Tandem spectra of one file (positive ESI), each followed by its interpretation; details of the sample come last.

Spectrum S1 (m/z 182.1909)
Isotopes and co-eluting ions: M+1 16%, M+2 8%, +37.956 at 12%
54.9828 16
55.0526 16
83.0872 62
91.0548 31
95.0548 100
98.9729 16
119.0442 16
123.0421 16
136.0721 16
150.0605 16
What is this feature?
Ion formula probably C12H24N+. Some main peaks are unassigned, so the spectrum may be mixed. Retention 2.5 min.

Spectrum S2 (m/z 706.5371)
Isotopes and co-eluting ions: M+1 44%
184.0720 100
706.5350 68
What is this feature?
Ion C38H77NO8P+, likely [M+H]+ of C38H76NO8P; structure open. Class: Glycerophospholipids. A better scan would help confirm this. Confidence 0.75. Retention 2.5 min.
Peak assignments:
  184.0720 = C5H15NO4P+
  706.5350 = C38H77NO8P+ precursor

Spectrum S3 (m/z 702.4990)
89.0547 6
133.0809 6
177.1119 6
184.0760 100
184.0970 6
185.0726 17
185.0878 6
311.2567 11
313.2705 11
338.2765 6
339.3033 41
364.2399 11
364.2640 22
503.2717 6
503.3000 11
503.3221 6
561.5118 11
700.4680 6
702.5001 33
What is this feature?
A weak lead: PC 30:2, C38H72NO8P, [M+H]+. A better scan would help confirm this. Confidence 0.65. Retention 2.4 min.
Peak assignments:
  184.0760 = C12H10NO+
  184.0970 = C9H14NO3+
  311.2567 = C19H35O3+
  313.2705 = C19H37O3+
  339.3033 = C25H39+
  364.2640 = C25H34NO+
  503.2717 = C25H44O8P+ (C13H29N lost)
  702.5001 = C38H73NO8P+ precursor

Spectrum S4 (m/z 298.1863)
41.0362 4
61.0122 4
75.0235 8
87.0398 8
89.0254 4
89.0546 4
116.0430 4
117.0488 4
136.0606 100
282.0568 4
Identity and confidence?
Ion formula probably C12H28NO7+. This spectrum alone may not be enough to confirm it. Confidence 0.52. The spectrum may be mixed. Retention 2.5 min.

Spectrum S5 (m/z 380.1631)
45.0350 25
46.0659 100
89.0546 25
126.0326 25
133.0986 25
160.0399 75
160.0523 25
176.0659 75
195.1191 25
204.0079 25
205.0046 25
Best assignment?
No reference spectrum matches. Candidate ion formulas, none certain: C18H26N3O4S+ (score 0.28, explains 78%). Small ions: 46.0659 C2H8N+. Retention 2.6 min.

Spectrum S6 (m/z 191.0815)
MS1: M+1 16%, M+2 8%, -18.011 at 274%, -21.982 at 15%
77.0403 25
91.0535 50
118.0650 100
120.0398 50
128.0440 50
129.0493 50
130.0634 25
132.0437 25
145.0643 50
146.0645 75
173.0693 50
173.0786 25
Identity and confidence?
Ion C10H11N2O2+, likely [M+H]+ of C10H10N2O2; structure open. Retention 2.5 min.

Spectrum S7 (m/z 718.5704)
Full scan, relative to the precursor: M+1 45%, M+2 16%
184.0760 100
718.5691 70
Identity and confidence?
Ion C40H81NO7P+, likely [M+H]+ of C40H80NO7P; structure open. Class: Glycerophospholipids. A better scan would help confirm this. Confidence 0.90. Retention 2.4 min.
Peak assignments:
  184.0760 = C12H10NO+
  718.5691 = C40H81NO7P+ precursor

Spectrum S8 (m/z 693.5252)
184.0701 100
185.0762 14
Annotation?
Composition C37H75NO8P+; not identified further. The selected precursor is its M+1 isotope peak. The spectrum may be mixed. Retention 2.5 min.

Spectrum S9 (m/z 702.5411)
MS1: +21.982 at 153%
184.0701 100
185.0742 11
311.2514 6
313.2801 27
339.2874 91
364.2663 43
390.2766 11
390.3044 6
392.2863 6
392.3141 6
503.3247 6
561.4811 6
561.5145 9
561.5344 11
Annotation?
Ion formula probably C39H77NO7P+. Retention 2.4 min.

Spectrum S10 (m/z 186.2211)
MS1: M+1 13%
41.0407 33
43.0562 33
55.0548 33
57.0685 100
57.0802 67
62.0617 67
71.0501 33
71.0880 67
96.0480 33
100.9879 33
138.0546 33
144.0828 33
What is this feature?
Composition C12H28N+; not identified further. Some main peaks are unassigned, so the spectrum may be mixed. Retention 2.4 min.

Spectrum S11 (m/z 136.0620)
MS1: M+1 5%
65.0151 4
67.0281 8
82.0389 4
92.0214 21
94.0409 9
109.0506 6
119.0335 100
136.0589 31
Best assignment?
Composition C5H6N5+; not identified further. A better scan would help confirm this. Retention 2.6 min.

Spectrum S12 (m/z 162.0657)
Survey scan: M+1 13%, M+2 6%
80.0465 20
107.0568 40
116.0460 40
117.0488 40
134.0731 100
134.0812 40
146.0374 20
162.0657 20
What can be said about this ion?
Ion formula probably C8H8N3O+. A better scan would help confirm this. Some main peaks are unassigned, so the spectrum may be mixed. Retention 2.5 min.

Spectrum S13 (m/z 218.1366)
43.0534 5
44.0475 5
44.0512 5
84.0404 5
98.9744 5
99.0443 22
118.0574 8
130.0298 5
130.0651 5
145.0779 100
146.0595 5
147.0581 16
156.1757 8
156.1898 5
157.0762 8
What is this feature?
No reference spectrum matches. No formula scored well. Small ions: 43.0534 C3H7+. The spectrum may be mixed. Retention 2.5 min.

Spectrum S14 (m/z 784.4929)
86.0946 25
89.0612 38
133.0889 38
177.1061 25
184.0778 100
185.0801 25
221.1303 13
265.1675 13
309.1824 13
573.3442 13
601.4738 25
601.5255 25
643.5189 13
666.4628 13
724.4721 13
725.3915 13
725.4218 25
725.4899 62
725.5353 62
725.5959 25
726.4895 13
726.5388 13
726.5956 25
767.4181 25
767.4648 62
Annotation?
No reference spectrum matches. No formula scored well. Mass differences fit NH3 to 767.4648, C3H9N to 725.4218, C2H4O2 to 724.4721. Retention 2.5 min.

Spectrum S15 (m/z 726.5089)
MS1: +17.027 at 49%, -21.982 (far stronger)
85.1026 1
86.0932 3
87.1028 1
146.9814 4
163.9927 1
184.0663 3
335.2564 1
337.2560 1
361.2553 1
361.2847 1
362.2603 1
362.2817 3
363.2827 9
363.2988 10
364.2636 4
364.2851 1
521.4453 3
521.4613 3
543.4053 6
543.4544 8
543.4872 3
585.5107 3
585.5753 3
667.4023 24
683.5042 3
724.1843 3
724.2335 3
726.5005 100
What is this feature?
Ion formula probably C38H74NNaO8P+. Class: Glycerophospholipids. A better scan would help confirm this. Confidence 0.74. Retention 2.5 min.
Peak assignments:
  146.9814 = C2H5NaO4P+
  364.2636 = C25H34NO+
  543.4872 = C33H68O3P+ (C5H6NNaO5 lost)
  726.5005 = C38H74NNaO8P+ precursor

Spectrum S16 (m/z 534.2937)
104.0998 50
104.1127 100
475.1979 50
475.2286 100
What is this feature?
Ion formula probably C24H50KNO7P+. A better scan would help confirm this. Retention 2.6 min.

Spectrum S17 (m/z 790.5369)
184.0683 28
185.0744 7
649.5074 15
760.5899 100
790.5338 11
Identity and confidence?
Ion formula probably C45H77NO8P+. Some main peaks are unassigned, so the spectrum may be mixed. The spectrum may be mixed. Retention 2.4 min.

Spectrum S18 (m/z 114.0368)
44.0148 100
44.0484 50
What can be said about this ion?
Ion formula probably C5H8NS+. A better scan would help confirm this. Some main peaks are unassigned, so the spectrum may be mixed. The spectrum may be mixed. Retention 2.5 min.

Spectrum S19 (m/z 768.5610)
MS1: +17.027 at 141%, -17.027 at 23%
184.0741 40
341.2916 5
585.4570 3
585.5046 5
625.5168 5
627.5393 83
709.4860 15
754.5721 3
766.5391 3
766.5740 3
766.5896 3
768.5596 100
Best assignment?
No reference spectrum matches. No formula scored well. Mass differences fit C3H9N to 709.4860, C2H8NO4P to 627.5393. Retention 2.4 min.

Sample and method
Organism or sample type: Homo sapiens
MS platform: ABI Sciex 6600 TripleTOF
Sample metadata: genotype: wild type; strain: PLC/PRF/5 (PLC) hepatocellular carcinoma cell line; material: Cultured cells; chromatography: HILIC; ACQUITY UPLC BEH Amide (100 x 2.1mm,1.7um)
Data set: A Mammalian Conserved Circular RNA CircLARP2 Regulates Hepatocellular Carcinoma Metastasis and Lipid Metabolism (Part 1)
